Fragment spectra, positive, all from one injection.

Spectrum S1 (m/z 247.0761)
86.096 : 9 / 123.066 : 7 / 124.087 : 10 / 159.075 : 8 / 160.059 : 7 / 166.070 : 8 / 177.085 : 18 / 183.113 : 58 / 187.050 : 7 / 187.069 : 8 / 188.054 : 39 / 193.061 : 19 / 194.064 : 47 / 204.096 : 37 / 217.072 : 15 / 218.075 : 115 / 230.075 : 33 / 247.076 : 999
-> Low-mass fragments fit 86.096 C5H12N+. tR 0.6 min.

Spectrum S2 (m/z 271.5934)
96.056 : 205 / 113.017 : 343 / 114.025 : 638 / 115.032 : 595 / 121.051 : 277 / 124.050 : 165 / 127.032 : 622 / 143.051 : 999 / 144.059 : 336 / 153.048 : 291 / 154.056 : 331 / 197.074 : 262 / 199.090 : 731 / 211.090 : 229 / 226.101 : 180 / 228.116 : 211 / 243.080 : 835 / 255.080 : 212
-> Not annotated. tR 0.6 min.

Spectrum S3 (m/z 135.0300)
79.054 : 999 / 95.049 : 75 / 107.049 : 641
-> Unassigned. tR 0.4 min.

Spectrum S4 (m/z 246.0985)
133.076 : 40 / 147.055 : 39 / 158.071 : 31 / 159.055 : 38 / 165.066 : 109 <C8H9N2O2+ (loss of C3H3N3)> / 175.050 : 41 <C9H7N2O2+ (loss of C2H5N3)> / 176.082 : 203 <C9H10N3O+ (loss of C2H2N2O)> / 187.050 : 156 <C10H7N2O2+ (loss of CH5N3)> / 193.061 : 454 / 203.092 : 121 <C10H11N4O+ (loss of HNCO)> / 217.072 : 999 <C10H9N4O2+ (loss of CH3N)> / 229.072 : 91 <C11H9N4O2+ (loss of NH3)> / 246.098 : 423 <precursor>
-> [M+H]+ of C11H11N5O2; best candidate, uncertain: N=C1NC(=O)C(=C2CCNC(=O)c3[nH]ccc32)N1. tR 0.5 min.
Structure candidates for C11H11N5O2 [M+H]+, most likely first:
  N=C1NC(=O)C(=C2CCNC(=O)c3[nH]ccc32)N1: 57%
  NC1=NC(=C2CNC(=O)c3[nH]ccc3C2)C(=O)N1: 6%
  none of these: 37%

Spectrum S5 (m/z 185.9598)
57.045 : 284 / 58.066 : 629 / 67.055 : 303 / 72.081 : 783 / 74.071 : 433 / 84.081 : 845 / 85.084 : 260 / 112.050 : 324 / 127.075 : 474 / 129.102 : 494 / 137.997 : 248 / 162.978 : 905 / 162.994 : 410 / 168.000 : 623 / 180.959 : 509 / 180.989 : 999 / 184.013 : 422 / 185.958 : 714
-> No confident match or formula. tR 0.3 min.

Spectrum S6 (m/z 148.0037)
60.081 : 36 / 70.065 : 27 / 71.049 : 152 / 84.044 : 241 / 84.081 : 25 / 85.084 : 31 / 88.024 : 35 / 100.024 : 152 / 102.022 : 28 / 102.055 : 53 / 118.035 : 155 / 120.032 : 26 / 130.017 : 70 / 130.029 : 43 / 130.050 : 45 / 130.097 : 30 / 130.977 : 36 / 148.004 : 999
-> Ion formula probably C2H7NNaO3S+. This ion alone may not settle the call. tR 0.3 min.

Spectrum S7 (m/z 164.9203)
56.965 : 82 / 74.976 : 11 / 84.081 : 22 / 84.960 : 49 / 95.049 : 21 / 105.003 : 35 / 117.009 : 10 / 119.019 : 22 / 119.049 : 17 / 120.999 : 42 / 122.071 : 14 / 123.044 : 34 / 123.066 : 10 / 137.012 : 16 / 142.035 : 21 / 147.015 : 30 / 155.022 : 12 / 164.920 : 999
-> No confident match or formula. tR 0.3 min.

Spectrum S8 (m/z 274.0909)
60.056 : 11 / 60.081 : 21 <C3H10N+> / 70.065 : 34 <C4H8N+> / 72.081 : 27 <C4H10N+> / 84.081 : 15 <C5H10N+> / 102.055 : 10 <C4H8NO2+> / 116.071 : 14 <C5H10NO2+> / 129.102 : 10 / 139.037 : 25 <C5H8NaO3+> / 140.071 : 12 <C7H10NO2+> / 155.081 : 22 <C7H11N2O2+> / 158.044 : 204 <C5H5N5Na+> / 175.119 : 34 / 184.012 : 22 / 214.155 : 18 / 215.103 : 24 / 242.150 : 14 / 274.091 : 999 <precursor>
-> Ion formula probably C10H13N5NaO3+. tR 0.4 min.
Structure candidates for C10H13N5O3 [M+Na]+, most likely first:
  cordycepin, Nc1ncnc2c1ncn2C1OC(CO)CC1O: 26%
  5'-deoxyadenosine, CC1OC(n2cnc3c(N)ncnc32)C(O)C1O: 9%
  none of these: 65%

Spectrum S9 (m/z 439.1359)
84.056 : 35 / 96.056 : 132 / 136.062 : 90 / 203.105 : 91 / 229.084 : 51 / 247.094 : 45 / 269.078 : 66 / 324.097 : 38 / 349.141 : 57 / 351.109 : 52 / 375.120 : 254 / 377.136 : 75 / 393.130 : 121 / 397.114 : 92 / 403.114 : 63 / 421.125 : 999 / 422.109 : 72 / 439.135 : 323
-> Neutral losses: H2O to 421.125, CH2O2 to 393.130, CH2O2 + H2O to 375.120. Ranked ion formulas (unconfirmed): C20H19N6O6+ 0.81. Top candidate: [M+H]+ of C20H18N6O6. If C20H19N6O6+: peaks explained: 422.109 C20H16N5O6+, 421.125 C20H17N6O5+, 403.114 C20H15N6O4+, 397.114 C19H17N4O6+, 393.130 C19H17N6O4+, 377.136 C19H17N6O3+, 375.120 C19H15N6O3+, 351.109 C18H15N4O4+, 349.141 C18H17N6O2+, 247.094 C10H11N6O2+, 136.062 C5H6N5+, 96.056 C4H6N3+. tR 0.5 min.

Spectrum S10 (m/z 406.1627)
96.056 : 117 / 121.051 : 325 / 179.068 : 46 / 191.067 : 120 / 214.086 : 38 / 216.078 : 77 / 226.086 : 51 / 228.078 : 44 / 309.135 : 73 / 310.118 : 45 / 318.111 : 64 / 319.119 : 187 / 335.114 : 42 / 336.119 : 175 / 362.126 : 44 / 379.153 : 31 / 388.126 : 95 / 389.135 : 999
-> Neutral losses: NH3 to 389.135. Low-mass fragments fit 121.051 C5H5N4+, 96.056 C4H6N3+. Ranked ion formulas (unconfirmed): C20H20N7O3+ 0.19. tR 0.5 min.

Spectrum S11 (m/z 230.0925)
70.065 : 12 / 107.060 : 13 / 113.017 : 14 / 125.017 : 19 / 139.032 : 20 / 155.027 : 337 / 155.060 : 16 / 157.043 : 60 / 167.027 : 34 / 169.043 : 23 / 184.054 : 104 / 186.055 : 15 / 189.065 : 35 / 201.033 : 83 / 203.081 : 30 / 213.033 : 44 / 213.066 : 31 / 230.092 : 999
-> Ion formula probably C12H12N3O2+. This ion alone may not settle the call. tR 0.5 min.

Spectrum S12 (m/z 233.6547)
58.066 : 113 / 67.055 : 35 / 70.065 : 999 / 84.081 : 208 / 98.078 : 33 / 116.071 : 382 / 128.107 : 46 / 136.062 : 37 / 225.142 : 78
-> Not annotated. tR 0.5 min.

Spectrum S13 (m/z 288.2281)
60.056 : 52 / 70.065 : 179 <C4H8N+> / 72.081 : 53 <C4H10N+> / 84.081 : 999 <C5H10N+> / 86.096 : 171 <C5H12N+> / 129.139 : 36 / 130.086 : 95 <C6H12NO2+> / 175.120 : 140 / 175.144 : 470 <C8H19N2O2+> / 185.165 : 67 <C10H21N2O+> / 243.170 : 144 <C12H23N2O3+ (loss of C2H7N)> / 271.176 : 59 / 288.229 : 884 <precursor>
-> C14H30N3O3+; most likely C14H29N3O3 as [M+H]+. No structure assigned. tR 0.5 min.

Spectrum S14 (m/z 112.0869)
70.065 : 36 / 70.980 : 45 / 80.050 : 36 / 83.060 : 77 <C4H7N2+ (loss of CH3N)> / 84.011 : 33 / 88.990 : 108 / 95.060 : 999 <C5H7N2+ (loss of NH3)> / 102.022 : 234 / 107.001 : 460 / 112.087 : 282 <precursor>
-> Likely Histamine, NCCc1c[nH]cn1 (C5H9N3, [M+H]+). tR 0.3 min.
Structure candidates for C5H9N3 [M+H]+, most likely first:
  Histamine, NCCc1c[nH]cn1: 76%
  none of these: 24%

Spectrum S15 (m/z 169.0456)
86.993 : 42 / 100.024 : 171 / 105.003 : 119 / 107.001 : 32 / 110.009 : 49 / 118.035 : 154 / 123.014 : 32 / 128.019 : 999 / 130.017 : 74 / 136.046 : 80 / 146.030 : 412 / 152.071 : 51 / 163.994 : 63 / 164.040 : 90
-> Reads as magnesium adduct ion (MgC5H9N2O3+). This scan alone may not settle the call. tR 0.2 min.

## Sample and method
Source given for the study: environmental samples
Mass spectrometer: Q Exactive
Sample: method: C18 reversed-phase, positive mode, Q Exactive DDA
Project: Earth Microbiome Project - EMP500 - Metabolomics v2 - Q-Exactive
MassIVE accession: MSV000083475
